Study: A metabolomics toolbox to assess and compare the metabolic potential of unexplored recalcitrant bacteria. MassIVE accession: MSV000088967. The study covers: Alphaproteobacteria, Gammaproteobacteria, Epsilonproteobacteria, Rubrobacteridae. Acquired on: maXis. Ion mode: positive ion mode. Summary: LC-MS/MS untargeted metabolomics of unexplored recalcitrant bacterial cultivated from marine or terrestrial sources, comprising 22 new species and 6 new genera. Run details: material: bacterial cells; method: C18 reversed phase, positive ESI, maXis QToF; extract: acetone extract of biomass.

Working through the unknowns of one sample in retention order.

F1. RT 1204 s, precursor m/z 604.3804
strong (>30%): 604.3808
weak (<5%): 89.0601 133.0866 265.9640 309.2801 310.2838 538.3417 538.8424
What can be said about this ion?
By mass alone: 133.0866 C6H13O3+, 89.0601 C4H9O2+. Often a marker: 89.0601 (polyethylene glycol unit); isomers are possible.

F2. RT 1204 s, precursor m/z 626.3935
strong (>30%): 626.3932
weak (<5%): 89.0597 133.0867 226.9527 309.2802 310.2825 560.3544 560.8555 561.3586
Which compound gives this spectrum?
By mass alone: 133.0867 C6H13O3+, 89.0597 C4H9O2+. Often a marker: 133.0867 (polyethylene glycol unit), 89.0597 (polyethylene glycol unit); isomers are possible.

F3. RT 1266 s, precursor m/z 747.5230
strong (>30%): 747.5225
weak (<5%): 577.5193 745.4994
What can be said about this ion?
[M+Na]+ of C38H76O12; a weak lead is CCCCCCCCCCCCCCCCCC(=O)OCCOCCOCCOCCOCCOCCOCCOCCOCCOCCO or something close to it. Class: Fatty Acyls. This ion alone may not settle the call. Confidence 0.60.
